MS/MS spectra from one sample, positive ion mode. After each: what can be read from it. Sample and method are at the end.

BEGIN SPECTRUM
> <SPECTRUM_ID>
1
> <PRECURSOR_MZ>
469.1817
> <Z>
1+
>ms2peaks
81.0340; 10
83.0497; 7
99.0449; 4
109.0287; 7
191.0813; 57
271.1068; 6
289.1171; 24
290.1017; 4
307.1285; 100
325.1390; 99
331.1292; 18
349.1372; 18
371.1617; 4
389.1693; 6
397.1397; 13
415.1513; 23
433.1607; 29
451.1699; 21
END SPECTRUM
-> Ion formula probably C21H29N2O10+. RT 4.5 min.
Assigned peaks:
- 81.0340: C5H5O+
- 83.0497: C5H7O+
- 99.0449: C5H7O2+
- 109.0287: C6H5O2+
- 191.0813: C10H11N2O2+
- 271.1068: C15H15N2O3+
- 289.1171: C15H17N2O4+
- 290.1017: C15H16NO5+
- 307.1285: C15H19N2O5+
- 325.1390: C15H21N2O6+
- 331.1292: C17H19N2O5+
- 349.1372: C14H23NO9+•
- 371.1617: C20H23N2O5+ (CH6O5 lost)
- 389.1693: C20H25N2O6+ (CH4O4 lost)
- 397.1397: C21H21N2O6+ (H8O4 lost)
- 415.1513: C21H23N2O7+ (3 H2O lost)
- 433.1607: C21H25N2O8+ (2 H2O lost)
- 451.1699: C21H27N2O9+ (H2O lost)

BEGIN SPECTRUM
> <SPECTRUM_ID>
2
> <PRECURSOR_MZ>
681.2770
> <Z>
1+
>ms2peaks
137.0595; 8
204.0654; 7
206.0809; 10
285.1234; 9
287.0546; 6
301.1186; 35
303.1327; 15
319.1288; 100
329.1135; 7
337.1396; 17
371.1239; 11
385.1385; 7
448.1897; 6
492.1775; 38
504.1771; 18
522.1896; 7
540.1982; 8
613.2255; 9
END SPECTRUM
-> Likely formula C34H40N4O11 ([M+H]+, ion C34H41N4O11+). A better scan would help confirm this. RT 4.5 min.
Assigned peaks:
- 137.0595: C8H9O2+
- 204.0654: C11H10NO3+
- 206.0809: C11H12NO3+
- 285.1234: C16H17N2O3+
- 287.0546: C15H11O6+
- 301.1186: C16H17N2O4+
- 303.1327: C16H19N2O4+
- 319.1288: C16H19N2O5+
- 329.1135: C17H17N2O5+
- 337.1396: C16H21N2O6+
- 371.1239: C19H19N2O6+
- 385.1385: C20H21N2O6+
- 492.1775: C26H26N3O7+
- 504.1771: C27H26N3O7+
- 540.1982: C27H30N3O9+

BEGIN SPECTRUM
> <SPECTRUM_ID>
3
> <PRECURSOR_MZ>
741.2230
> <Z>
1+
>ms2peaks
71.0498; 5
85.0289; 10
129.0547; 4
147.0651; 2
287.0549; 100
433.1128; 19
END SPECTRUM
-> Tentatively CC1OC(Oc2c(-c3ccc(O)cc3)oc3cc(OC4OC(CO)C(O)C(O)C4OC4OC(C)C(O)C(O)C4O)cc(O)c3c2=O)C(O)C(O)C1O or a related isomer (C33H40O19, [M+H]+). Likely class: Flavonoids. RT 4.4 min.
Structure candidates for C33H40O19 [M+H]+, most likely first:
- Kaempferol-3-Glucoside-2''-Rhamnoside-7-Rhamnoside, CC1OC(Oc2cc(O)c3c(=O)c(OC4OC(CO)C(O)C(O)C4OC4OC(C)C(O)C(O)C4O)c(-c4ccc(O)cc4)oc3c2)C(O)C(O)C1O 16%
- CC1OC(Oc2cc(O)c3c(=O)c(OC4OC(C)C(O)C(O)C4OC4OC(CO)C(O)C(O)C4O)c(-c4ccc(O)cc4)oc3c2)C(O)C(O)C1O 10%
- CC1OC(Oc2c(-c3ccc(O)cc3)oc3cc(OC4OC(CO)C(O)C(O)C4OC4OC(C)C(O)C(O)C4O)cc(O)c3c2=O)C(O)C(O)C1O 9%
- CC1OC(Oc2cc(O)c3c(=O)c(OC4OC(C)C(OC5OC(CO)C(O)C(O)C5O)C(O)C4O)c(-c4ccc(O)cc4)oc3c2)C(O)C(O)C1O 8%
- not listed 57%
Assigned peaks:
- 71.0498: C4H7O+
- 85.0289: C4H5O2+
- 287.0549: C15H11O6+
- 433.1128: C21H21O10+

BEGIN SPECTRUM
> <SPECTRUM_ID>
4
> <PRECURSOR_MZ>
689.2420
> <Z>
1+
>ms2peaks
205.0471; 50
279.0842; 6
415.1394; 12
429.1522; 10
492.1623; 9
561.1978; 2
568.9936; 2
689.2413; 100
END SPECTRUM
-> Likely formula C32H42O15 ([M+Na]+, ion C32H42NaO15+). RT 4.4 min.
Structure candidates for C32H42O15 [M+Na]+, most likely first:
- COc1cc(C(O)C(CO)Oc2c(OC)cc(C(O)C(CO)Oc3c(OC)cc(C(O)C(O)CO)cc3OC)cc2OC)ccc1O (in silico) 13%
- not listed 87%
Assigned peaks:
- 205.0471: C9H10NaO4+
- 279.0842: C12H16NaO6+
- 415.1394: C22H23O8+
- 429.1522: C21H26NaO8+
- 561.1978: C28H33O12+
- 689.2413: precursor

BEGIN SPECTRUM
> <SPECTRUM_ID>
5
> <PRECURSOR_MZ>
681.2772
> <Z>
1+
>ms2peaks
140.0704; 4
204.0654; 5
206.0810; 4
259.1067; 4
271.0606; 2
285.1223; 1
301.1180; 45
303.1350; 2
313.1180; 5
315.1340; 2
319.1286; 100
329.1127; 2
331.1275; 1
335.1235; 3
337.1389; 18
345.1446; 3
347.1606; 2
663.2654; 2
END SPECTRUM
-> Ion formula probably C34H41N4O11+. A better scan would help confirm this. RT 4.4 min.
Assigned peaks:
- 140.0704: C7H10NO2+
- 204.0654: C11H10NO3+
- 206.0810: C11H12NO3+
- 301.1180: C16H17N2O4+
- 313.1180: C17H17N2O4+
- 319.1286: C16H19N2O5+
- 337.1389: C16H21N2O6+

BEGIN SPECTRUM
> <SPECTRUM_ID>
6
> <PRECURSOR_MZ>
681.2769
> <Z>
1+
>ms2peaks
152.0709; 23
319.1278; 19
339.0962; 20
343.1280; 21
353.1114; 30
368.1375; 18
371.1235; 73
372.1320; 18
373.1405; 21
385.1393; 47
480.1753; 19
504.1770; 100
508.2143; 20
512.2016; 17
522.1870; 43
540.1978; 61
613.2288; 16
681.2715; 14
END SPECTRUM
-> Likely formula C34H40N4O11 ([M+H]+, ion C34H41N4O11+). RT 4.6 min.
Assigned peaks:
- 152.0709: C8H10NO2+
- 319.1278: C16H19N2O5+
- 339.0962: C18H15N2O5+
- 343.1280: C18H19N2O5+
- 353.1114: C16H19NO8+•
- 368.1375: C20H20N2O5+•
- 371.1235: C19H19N2O6+
- 372.1320: C19H20N2O6+•
- 373.1405: C19H21N2O6+
- 385.1393: C20H21N2O6+
- 480.1753: C25H26N3O7+
- 504.1770: C27H26N3O7+
- 508.2143: C32H30NO5+
- 512.2016: C26H30N3O8+
- 522.1870: C27H28N3O8+
- 540.1978: C27H30N3O9+
- 613.2288: C33H33N4O8+ (CH8O3 lost)
- 681.2715: precursor

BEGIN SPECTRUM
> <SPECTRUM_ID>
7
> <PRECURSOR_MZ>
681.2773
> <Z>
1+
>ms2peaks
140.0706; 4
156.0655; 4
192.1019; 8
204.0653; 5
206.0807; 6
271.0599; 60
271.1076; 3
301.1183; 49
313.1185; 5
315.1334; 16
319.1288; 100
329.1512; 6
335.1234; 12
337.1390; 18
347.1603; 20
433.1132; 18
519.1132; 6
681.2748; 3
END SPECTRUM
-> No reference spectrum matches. Ranked ion formulas (unconfirmed): C34H41N4O11+ 0.13. RT 4.4 min.

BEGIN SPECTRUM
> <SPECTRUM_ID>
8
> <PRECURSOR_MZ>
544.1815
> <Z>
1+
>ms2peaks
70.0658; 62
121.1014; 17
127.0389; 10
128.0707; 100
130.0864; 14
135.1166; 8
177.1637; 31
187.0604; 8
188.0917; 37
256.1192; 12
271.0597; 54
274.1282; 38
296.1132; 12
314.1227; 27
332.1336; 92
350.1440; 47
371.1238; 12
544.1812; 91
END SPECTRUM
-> Ion formula probably C27H30NO11+. RT 4.5 min.
Assigned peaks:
- 70.0658: C4H8N+
- 121.1014: C9H13+
- 127.0389: C6H7O3+
- 128.0707: C6H10NO2+
- 130.0864: C6H12NO2+
- 135.1166: C10H15+
- 177.1637: C13H21+
- 187.0604: C8H11O5+
- 188.0917: C8H14NO4+
- 256.1192: C12H18NO5+
- 271.0597: C15H11O5+
- 274.1282: C12H20NO6+
- 296.1132: C14H18NO6+
- 314.1227: C14H20NO7+
- 332.1336: C14H22NO8+
- 544.1812: precursor

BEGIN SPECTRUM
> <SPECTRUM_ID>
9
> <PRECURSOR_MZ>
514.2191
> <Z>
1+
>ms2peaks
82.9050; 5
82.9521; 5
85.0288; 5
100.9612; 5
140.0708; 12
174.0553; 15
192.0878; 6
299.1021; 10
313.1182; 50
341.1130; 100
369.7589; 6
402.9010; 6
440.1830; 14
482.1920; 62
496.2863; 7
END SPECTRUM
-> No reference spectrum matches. No confident formula. Neutral losses: CH4O to 482.1920. By mass alone: 140.0708 C7H10NO2+. RT 4.4 min.

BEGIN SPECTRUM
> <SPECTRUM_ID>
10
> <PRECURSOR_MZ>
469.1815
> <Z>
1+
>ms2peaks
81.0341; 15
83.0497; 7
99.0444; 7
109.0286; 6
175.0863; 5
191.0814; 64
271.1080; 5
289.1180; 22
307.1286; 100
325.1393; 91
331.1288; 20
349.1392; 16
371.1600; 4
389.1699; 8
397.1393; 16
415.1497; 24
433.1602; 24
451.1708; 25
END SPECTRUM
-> Ion formula probably C21H29N2O10+. RT 4.5 min.
Assigned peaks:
- 81.0341: C5H5O+
- 83.0497: C5H7O+
- 99.0444: C5H7O2+
- 109.0286: C6H5O2+
- 175.0863: C10H11N2O+
- 191.0814: C10H11N2O2+
- 271.1080: C15H15N2O3+
- 289.1180: C15H17N2O4+
- 307.1286: C15H19N2O5+
- 325.1393: C15H21N2O6+
- 331.1288: C17H19N2O5+
- 349.1392: C17H21N2O6+
- 371.1600: C20H23N2O5+ (CH6O5 lost)
- 389.1699: C20H25N2O6+ (CH4O4 lost)
- 397.1393: C21H21N2O6+ (H8O4 lost)
- 415.1497: C21H23N2O7+ (3 H2O lost)
- 433.1602: C21H25N2O8+ (2 H2O lost)
- 451.1708: C21H27N2O9+ (H2O lost)

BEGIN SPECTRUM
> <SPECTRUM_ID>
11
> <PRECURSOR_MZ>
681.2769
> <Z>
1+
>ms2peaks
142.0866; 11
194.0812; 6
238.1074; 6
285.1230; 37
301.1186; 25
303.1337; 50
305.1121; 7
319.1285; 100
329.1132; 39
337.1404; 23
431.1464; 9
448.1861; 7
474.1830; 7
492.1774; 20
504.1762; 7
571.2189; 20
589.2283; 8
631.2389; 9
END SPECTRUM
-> Likely formula C34H40N4O11 ([M+H]+, ion C34H41N4O11+). A better scan would help confirm this. RT 4.4 min.
Assigned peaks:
- 142.0866: C7H12NO2+
- 194.0812: C10H12NO3+
- 238.1074: C12H16NO4+
- 285.1230: C16H17N2O3+
- 301.1186: C16H17N2O4+
- 303.1337: C16H19N2O4+
- 305.1121: C15H17N2O5+
- 319.1285: C16H19N2O5+
- 329.1132: C17H17N2O5+
- 337.1404: C16H21N2O6+
- 431.1464: C21H23N2O8+
- 448.1861: C25H26N3O5+
- 492.1774: C26H26N3O7+
- 504.1762: C27H26N3O7+
- 589.2283: C31H33N4O8+ (C3H8O3 lost)
- 631.2389: C33H35N4O9+ (CH6O2 lost)

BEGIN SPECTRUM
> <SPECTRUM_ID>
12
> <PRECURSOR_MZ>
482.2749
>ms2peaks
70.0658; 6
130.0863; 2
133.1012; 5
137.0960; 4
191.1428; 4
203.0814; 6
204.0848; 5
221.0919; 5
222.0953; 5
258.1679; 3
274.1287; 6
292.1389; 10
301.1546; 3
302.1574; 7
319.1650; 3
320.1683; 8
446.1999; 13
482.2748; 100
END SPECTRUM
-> Ion formula C25H40NO8+; adduct and structure open. A better scan would help confirm this. RT 4.5 min.

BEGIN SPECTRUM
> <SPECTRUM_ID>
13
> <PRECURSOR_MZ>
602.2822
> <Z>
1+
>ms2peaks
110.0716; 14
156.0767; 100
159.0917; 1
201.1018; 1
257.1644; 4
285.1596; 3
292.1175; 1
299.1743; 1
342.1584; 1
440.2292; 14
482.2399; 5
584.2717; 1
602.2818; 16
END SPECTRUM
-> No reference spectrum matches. Ranked ion formulas (unconfirmed): C29H40N5O9+ 0.25. Neutral losses: C6H10O5 to 440.2292. By mass alone: 156.0767 C6H10N3O2+. RT 4.6 min.

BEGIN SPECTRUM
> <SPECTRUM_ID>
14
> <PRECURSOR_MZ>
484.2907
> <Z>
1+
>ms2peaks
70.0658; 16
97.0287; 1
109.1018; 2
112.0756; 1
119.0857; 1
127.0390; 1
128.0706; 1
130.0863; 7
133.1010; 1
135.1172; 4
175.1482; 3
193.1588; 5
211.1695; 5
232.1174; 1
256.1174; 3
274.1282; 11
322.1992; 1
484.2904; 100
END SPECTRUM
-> Ion formula probably C25H42NO8+. A better scan would help confirm this. RT 4.6 min.
Assigned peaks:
- 70.0658: C4H8N+
- 97.0287: C5H5O2+
- 109.1018: C8H13+
- 112.0756: C6H10NO+
- 119.0857: C9H11+
- 127.0390: C6H7O3+
- 128.0706: C6H10NO2+
- 130.0863: C6H12NO2+
- 133.1010: C10H13+
- 135.1172: C10H15+
- 175.1482: C13H19+
- 193.1588: C13H21O+
- 211.1695: C13H23O2+
- 232.1174: C10H18NO5+
- 256.1174: C12H18NO5+
- 274.1282: C12H20NO6+
- 484.2904: precursor

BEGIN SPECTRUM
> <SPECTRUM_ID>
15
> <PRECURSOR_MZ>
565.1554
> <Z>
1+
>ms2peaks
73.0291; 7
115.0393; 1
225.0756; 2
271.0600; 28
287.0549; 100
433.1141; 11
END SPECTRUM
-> Tentatively Kaempferol 3-xylosyl-(1->2)-rhamnoside, CC1OC(Oc2c(-c3ccc(O)cc3)oc3cc(O)cc(O)c3c2=O)C(OC2OCC(O)C(O)C2O)C(O)C1O or a related isomer (C26H28O14, [M+H]+). RT 4.4 min.
Assigned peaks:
- 73.0291: C3H5O2+
- 271.0600: C15H11O5+
- 287.0549: C15H11O6+
- 433.1141: C21H21O10+

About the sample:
Species: Pueraria montana
Acquired on: Orbitrap Fusion
Setting: botanical garden, adult live plants
Study: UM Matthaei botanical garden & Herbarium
